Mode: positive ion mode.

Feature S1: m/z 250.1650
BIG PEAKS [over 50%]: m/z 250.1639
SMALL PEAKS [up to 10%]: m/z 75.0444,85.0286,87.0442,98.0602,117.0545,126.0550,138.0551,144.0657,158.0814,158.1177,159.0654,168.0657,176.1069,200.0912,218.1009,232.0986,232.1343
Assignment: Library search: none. No confident formula. Low-mass fragments fit 158.1177 C8H16NO2+, 117.0545 C5H9O3+, 87.0442 C4H7O2+, 75.0444 C3H7O2+. Retention 0.7 min.

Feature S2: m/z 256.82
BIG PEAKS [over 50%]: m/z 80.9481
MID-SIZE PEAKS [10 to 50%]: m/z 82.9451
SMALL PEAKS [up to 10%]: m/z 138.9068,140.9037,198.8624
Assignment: Likely inorganic or metal-containing ion. Estimated probability 0.80. Retention 0.6 min.

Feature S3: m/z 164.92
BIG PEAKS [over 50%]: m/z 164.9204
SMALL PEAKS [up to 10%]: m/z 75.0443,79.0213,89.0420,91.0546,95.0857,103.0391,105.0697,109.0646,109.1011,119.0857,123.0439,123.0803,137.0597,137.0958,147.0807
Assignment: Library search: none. No confident formula. Retention 0.6 min.

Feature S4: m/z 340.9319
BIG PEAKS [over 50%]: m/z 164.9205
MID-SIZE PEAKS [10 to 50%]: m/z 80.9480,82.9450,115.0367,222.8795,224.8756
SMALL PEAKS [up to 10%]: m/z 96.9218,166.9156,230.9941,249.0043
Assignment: Likely inorganic or metal-containing ion. Estimated probability 0.80. Retention 0.6 min.

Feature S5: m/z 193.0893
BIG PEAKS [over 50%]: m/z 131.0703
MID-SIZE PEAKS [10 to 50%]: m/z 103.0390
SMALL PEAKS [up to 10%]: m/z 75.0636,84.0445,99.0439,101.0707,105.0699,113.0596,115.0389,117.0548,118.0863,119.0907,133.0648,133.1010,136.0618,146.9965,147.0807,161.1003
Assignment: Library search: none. No confident formula. Low-mass fragments fit 131.0703 C6H11O3+, 118.0863 C5H12NO2+, 103.0390 C4H7O3+. Retention 0.9 min.

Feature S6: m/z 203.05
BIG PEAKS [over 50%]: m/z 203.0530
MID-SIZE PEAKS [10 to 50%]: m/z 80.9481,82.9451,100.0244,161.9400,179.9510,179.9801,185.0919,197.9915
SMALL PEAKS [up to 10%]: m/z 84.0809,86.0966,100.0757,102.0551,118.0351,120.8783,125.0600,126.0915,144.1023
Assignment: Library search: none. No confident formula. Low-mass fragments fit 125.0600 C7H9O2+, 102.0551 C4H8NO2+, 100.0757 C5H10NO+, 84.0809 C5H10N+. Often a marker: 84.0809 (lysine or pipecolate immonium); isomers are possible. Retention 0.6 min.

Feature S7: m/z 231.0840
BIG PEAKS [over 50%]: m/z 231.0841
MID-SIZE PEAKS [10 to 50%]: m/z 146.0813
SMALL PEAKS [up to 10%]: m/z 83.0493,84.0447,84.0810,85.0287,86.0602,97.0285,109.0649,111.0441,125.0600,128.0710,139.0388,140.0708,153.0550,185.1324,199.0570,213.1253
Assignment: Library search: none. No confident formula. Low-mass fragments fit 86.0602 C4H8NO+, 84.0810 C5H10N+. Retention 0.9 min.

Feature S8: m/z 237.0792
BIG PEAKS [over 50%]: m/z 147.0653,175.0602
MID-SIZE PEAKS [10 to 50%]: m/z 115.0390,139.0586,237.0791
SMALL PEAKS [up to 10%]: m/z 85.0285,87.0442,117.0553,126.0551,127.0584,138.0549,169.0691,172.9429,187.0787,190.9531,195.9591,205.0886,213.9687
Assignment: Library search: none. No confident formula. Low-mass fragments fit 115.0390 C5H7O3+, 85.0285 C4H5O2+. Retention 0.9 min.

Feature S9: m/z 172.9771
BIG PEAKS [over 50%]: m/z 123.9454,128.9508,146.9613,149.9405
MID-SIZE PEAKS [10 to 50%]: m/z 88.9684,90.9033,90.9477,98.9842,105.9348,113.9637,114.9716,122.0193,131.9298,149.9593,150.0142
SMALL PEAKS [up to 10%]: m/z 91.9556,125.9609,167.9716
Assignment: Likely inorganic or metal-containing ion. Estimated probability 0.80. Retention 0.8 min.

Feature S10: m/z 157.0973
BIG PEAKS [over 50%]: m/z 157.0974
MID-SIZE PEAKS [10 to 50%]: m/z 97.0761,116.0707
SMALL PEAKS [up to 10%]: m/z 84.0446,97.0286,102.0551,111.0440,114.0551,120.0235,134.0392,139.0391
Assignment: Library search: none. No confident formula. Low-mass fragments fit 116.0707 C5H10NO2+, 114.0551 C5H8NO2+, 97.0761 C5H9N2+. Retention 0.8 min.

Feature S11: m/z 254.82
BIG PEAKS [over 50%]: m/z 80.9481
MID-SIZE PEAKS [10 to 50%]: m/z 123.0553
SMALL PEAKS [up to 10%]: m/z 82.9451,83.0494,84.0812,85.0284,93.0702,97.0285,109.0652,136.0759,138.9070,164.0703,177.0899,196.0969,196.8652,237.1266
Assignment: Likely inorganic or metal-containing ion. This scan alone may not settle the call. Estimated probability 0.78. Retention 0.6 min.

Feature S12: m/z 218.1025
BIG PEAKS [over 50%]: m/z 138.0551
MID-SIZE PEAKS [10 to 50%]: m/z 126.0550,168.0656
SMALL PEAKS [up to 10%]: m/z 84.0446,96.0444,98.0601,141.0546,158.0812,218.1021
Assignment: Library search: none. No confident formula. Low-mass fragments fit 126.0550 C6H8NO2+, 96.0444 C5H6NO+. Retention 0.9 min.

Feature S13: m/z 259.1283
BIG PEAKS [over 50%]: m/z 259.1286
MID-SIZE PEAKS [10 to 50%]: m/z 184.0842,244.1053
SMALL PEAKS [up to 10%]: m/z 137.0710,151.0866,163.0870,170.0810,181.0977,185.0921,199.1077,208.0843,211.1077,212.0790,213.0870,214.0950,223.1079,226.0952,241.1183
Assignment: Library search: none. No confident formula. Low-mass fragments fit 151.0866 C8H11N2O+. Retention 0.9 min.

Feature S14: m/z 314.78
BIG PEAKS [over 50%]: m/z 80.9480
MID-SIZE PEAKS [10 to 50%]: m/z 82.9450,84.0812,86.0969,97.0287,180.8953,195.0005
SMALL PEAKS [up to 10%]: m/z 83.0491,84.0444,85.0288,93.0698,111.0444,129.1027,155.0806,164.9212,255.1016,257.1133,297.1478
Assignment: Likely inorganic or metal-containing ion. This scan alone may not settle the call. Estimated probability 0.77. Retention 0.6 min.

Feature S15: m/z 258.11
BIG PEAKS [over 50%]: m/z 104.1071
MID-SIZE PEAKS [10 to 50%]: m/z 86.0966,217.0687
SMALL PEAKS [up to 10%]: m/z 84.0807,124.9999,129.1023,184.0737,193.9971,212.0078
Assignment: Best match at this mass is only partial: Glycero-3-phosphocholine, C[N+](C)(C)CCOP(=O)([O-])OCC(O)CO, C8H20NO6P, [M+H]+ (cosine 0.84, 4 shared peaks). No confident formula. Low-mass fragments fit 104.1071 C5H14NO+, 86.0966 C5H12N+. Often a marker: 104.1071 (choline); isomers are possible. Retention 0.6 min.

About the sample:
Source given for the study: environmental samples
Mass spectrometer: Q Exactive
Sample metadata: latitude and longitude as deposited: 34.85 N, 121.44 W; extract: PPL solid-phase extraction, methanol elution; material: seawater dissolved organic matter; method: C18 reverse phase, positive ESI, Q Exactive
Project: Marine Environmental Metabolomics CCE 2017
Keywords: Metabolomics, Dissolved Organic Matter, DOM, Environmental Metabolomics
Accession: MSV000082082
